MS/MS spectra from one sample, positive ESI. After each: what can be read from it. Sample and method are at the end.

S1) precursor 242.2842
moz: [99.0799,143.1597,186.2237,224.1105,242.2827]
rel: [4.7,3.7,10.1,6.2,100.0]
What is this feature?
The ion is C16H36N+. Eluted at 5.0 min.

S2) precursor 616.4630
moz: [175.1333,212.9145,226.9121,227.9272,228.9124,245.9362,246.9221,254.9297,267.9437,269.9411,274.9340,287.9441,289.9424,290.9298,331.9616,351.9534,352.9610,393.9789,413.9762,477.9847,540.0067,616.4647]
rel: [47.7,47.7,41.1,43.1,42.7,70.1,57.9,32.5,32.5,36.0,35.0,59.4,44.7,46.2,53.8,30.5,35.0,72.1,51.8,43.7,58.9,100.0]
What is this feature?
Tentative composition C30H66NO11+. A better scan would help confirm this. Much of the strong signal is not assigned to this ion. Eluted at 5.1 min.

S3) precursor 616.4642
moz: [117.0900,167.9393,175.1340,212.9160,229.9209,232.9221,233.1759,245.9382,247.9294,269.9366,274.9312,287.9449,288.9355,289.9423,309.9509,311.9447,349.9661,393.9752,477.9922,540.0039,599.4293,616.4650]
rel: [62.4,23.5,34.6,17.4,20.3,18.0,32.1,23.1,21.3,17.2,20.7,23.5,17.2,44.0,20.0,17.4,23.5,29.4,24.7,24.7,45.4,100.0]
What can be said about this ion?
Tentative composition C30H66NO11+. A better scan would help confirm this. Much of the strong signal is not assigned to this ion. Eluted at 5.1 min.

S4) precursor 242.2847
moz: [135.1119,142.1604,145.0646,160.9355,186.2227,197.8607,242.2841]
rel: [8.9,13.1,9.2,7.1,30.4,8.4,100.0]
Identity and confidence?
Neutral losses: C4H8 to 186.2227. Tentative composition C16H36N+. A better scan would help confirm this. Eluted at 4.5 min.

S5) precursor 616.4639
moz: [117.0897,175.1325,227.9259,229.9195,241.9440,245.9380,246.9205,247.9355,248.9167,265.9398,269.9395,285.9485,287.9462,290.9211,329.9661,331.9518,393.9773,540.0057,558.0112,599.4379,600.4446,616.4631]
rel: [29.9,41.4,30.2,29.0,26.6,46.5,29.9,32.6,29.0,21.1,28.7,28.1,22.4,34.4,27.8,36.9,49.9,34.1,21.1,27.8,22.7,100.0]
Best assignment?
Neutral losses: NH3 to 599.4379. Tentative composition C30H66NO11+. A better scan would help confirm this. Much of the strong signal is not assigned to this ion. Eluted at 5.1 min.

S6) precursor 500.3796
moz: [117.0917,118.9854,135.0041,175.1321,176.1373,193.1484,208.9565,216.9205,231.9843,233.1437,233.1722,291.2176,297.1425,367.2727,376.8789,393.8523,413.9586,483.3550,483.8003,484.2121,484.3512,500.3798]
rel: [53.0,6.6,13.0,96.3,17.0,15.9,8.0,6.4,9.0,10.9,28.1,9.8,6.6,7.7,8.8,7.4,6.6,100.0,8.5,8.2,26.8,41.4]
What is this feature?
Tentative composition C24H54NO9+. A better scan would help confirm this. Eluted at 4.5 min.

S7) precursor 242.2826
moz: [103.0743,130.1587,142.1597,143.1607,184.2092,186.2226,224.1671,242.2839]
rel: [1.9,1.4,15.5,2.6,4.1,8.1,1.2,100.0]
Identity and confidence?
The ion is C16H36N+. A better scan would help confirm this. Eluted at 4.8 min.

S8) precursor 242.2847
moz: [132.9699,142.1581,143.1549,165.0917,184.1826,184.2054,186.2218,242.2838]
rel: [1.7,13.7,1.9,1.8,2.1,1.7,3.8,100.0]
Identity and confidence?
Neutral losses: C4H8 to 186.2218. Likely Tetrabutylammonium, CCCC[N+](CCCC)(CCCC)CCCC (C16H36N, [M]+). Likely class: Organonitrogen compounds. Eluted at 4.8 min.
Ranked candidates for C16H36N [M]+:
  Tetrabutylammonium, CCCC[N+](CCCC)(CCCC)CCCC: 0.84
  other: 0.16

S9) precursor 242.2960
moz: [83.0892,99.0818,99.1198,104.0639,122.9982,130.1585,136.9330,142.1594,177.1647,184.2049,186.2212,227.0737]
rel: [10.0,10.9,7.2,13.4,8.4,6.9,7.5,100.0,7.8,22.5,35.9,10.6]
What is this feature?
Formula: undetermined. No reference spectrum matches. Eluted at 4.9 min.

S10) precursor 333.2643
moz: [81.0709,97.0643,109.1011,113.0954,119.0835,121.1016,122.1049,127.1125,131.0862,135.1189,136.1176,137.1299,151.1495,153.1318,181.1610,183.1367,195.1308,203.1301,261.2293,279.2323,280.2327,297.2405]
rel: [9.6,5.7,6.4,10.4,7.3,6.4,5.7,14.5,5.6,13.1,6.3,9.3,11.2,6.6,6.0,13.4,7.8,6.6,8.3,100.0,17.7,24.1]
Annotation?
Neutral losses: 3 H2O to 279.2323. Ion C18H37O5+, likely [M+H]+ of C18H36O5; structure open. A better scan would help confirm this. Eluted at 4.9 min.
Ranked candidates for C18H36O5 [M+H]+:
  9,10,12-trihydroxyoctadecanoic acid, CCCCCCC(O)CC(O)C(O)CCCCCCCC(=O)O: 0.08
  Isophloionolic acid, O=C(O)CCCCCCCC(O)C(O)CCCCCCCCO: 0.04
  other: 0.88

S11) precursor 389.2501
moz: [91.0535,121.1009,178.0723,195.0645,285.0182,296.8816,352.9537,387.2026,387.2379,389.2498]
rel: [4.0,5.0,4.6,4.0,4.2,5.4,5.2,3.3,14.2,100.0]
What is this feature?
Low-mass fragments fit 121.1009 C9H13+, 91.0535 C7H7+. Possible markers: 91.0535 (benzyl or tropylium). Formula: undetermined. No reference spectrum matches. Eluted at 3.9 min.

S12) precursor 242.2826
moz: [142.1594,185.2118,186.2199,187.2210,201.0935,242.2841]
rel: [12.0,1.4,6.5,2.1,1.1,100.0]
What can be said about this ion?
Neutral losses: C4H8 to 186.2199. Likely Tetrabutylammonium, CCCC[N+](CCCC)(CCCC)CCCC (C16H36N, [M]+). Eluted at 4.8 min.
Ranked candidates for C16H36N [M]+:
  Tetrabutylammonium, CCCC[N+](CCCC)(CCCC)CCCC: 0.76
  other: 0.24

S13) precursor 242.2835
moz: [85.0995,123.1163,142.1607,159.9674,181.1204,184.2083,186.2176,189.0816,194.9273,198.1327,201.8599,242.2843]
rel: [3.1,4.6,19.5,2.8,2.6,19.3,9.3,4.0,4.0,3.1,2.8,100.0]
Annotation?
The ion is C16H36N+. A better scan would help confirm this. Eluted at 4.5 min.

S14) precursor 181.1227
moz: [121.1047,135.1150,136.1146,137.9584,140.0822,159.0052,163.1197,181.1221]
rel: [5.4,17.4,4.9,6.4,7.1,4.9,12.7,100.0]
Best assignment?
Ion C11H17O2+, likely [M+H]+ of C11H16O2; structure open. Eluted at 4.3 min.

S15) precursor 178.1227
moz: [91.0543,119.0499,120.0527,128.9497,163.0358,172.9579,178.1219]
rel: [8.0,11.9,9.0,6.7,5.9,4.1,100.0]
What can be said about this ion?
Neutral losses: C3H9N to 119.0499. The ion is C11H16NO+. Eluted at 5.0 min.

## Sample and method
Mass spectrometer: maXis
Study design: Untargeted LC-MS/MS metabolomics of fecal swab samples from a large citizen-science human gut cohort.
This injection: run type: blank
Project: AmericanGut3K dataset
Accession: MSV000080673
